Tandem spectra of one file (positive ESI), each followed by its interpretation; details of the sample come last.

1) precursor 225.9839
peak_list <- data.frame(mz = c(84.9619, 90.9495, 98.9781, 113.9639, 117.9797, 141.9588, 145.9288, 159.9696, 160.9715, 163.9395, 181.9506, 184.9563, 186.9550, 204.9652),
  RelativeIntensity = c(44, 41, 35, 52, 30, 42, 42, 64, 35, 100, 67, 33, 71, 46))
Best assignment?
Likely inorganic or metal-containing ion. Confidence 0.65. Retention 15.0 min.

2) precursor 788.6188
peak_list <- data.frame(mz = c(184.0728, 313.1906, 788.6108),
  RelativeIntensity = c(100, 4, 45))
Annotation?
C44H87NO8P+; most likely C44H86NO8P as [M+H]+. No structure assigned. A better scan would help confirm this. Confidence 0.76. Retention 9.0 min.

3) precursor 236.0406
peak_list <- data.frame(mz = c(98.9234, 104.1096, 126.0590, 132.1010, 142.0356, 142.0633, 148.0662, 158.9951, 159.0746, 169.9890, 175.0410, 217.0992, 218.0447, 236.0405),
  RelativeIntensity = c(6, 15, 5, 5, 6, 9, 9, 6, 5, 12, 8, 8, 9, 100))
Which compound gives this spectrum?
Ion formula probably C6H12KN3NaO3+. This ion alone may not settle the call. Retention 0.3 min.

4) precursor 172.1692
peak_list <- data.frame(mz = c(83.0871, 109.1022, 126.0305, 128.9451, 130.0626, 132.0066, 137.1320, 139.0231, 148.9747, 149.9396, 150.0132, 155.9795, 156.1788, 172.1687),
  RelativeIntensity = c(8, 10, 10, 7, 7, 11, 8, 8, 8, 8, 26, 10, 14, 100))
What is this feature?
Fragments: 137.1320 C10H17+, 109.1022 C8H13+. Ion formula probably C10H22NO+. Retention 3.9 min.

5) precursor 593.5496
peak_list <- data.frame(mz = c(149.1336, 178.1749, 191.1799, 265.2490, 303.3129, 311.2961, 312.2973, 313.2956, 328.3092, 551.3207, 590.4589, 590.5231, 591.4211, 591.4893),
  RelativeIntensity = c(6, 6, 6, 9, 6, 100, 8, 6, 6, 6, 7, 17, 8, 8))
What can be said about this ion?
Assigned ions: 311.2961 C20H39O2+, 149.1336 C11H17+. Ion formula probably C38H73O4+. Class: Fatty Acyls. Confidence 0.89. Retention 11.7 min.

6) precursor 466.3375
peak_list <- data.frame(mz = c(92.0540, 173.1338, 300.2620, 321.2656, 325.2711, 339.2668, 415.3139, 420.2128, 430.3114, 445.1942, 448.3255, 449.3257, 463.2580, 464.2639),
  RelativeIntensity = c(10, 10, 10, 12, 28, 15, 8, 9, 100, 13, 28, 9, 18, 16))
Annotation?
Ion formula probably C27H48NO3S+. A better scan would help confirm this. Retention 7.0 min.

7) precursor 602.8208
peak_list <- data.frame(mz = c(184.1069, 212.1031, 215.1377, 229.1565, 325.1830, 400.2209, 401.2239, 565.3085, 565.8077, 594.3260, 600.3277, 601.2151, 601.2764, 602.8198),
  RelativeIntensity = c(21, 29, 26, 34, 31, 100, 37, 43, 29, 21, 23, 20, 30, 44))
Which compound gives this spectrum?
No confident match or formula. Retention 3.1 min.

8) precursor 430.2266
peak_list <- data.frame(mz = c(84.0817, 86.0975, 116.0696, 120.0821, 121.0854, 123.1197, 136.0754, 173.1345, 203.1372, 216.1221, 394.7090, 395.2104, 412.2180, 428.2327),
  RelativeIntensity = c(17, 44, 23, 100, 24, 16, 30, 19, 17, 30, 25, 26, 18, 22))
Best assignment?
Neutral losses: H2O to 412.2180. Low-mass fragments fit 120.0821 C8H10N+, 86.0975 C5H12N+, 84.0817 C5H10N+. Retention 3.0 min.

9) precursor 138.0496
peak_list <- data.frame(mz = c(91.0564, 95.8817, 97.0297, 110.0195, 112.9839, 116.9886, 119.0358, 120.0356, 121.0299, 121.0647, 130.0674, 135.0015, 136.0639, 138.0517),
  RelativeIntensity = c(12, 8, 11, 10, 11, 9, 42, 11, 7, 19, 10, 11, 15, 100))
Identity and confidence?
Neutral losses: C2H4 to 110.0195. Retention 0.6 min.

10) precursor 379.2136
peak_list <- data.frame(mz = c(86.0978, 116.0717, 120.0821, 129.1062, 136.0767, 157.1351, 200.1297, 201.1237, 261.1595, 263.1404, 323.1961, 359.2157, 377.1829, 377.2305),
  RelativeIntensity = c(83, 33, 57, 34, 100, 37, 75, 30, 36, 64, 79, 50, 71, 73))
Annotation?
Low-mass fragments fit 136.0767 C8H10NO+, 120.0821 C8H10N+, 116.0717 C5H10NO2+. Retention 2.2 min.

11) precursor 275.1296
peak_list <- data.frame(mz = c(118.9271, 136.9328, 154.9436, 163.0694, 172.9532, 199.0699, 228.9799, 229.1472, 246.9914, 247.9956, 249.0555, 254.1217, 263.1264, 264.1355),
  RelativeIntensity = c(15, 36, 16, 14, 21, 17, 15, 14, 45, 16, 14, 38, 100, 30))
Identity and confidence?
Unassigned. Retention 8.1 min.

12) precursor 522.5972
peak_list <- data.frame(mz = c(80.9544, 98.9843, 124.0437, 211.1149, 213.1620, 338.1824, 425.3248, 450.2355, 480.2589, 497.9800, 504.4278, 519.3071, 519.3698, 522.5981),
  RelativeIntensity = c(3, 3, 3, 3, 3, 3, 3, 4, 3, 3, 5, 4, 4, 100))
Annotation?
Ion formula probably C36H76N+. Retention 10.9 min.

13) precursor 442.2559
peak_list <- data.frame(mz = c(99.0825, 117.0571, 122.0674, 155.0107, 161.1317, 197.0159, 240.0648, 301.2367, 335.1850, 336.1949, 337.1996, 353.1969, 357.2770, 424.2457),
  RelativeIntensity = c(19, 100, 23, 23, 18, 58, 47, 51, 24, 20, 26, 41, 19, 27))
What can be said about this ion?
Neutral losses: H2O to 424.2457, C2H8NO4P to 301.2367. Retention 5.8 min.

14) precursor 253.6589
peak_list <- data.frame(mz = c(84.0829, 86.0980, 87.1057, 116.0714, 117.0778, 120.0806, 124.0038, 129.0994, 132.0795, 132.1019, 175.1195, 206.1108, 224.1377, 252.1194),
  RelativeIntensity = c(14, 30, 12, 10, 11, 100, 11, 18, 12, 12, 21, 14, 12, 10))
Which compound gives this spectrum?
Not annotated. Retention 2.2 min.

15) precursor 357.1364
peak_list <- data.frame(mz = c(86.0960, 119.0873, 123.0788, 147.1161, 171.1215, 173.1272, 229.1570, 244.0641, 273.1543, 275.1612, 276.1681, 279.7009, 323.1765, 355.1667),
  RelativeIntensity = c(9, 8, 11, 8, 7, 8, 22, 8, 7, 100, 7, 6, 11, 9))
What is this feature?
Low-mass fragments fit 86.0960 C5H12N+. Retention 3.6 min.

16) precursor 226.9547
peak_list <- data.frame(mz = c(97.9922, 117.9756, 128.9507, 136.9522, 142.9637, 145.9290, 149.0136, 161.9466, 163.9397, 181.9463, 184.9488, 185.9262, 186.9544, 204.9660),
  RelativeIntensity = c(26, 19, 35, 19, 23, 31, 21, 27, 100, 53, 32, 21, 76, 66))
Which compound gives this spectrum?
Likely inorganic or metal-containing ion. Confidence 0.65. Retention 15.0 min.

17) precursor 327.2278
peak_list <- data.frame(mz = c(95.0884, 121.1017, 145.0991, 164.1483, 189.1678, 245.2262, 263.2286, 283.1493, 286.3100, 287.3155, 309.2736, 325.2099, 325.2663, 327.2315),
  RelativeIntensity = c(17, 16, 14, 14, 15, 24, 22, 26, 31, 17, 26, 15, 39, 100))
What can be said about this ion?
Ion formula C20H32NaO2+; adduct and structure open. This ion alone may not settle the call. Some main peaks are unassigned, so the spectrum may be mixed. Retention 9.7 min.

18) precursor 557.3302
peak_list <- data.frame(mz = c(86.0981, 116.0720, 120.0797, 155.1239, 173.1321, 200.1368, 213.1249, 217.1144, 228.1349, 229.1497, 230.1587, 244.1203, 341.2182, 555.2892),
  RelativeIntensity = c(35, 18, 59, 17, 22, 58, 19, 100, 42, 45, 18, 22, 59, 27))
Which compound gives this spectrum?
Low-mass fragments fit 116.0720 C5H10NO2+. Retention 2.6 min.

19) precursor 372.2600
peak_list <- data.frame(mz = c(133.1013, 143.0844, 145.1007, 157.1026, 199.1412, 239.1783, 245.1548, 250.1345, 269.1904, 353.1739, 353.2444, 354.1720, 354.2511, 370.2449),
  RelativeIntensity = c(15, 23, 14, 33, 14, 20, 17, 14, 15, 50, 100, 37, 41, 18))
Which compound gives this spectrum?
Ion formula probably C24H35O3+. What was isolated is the M+1 isotope of that ion. Retention 4.2 min.

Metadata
Sample origin: Mus musculus
Instrument: maXis
Preparation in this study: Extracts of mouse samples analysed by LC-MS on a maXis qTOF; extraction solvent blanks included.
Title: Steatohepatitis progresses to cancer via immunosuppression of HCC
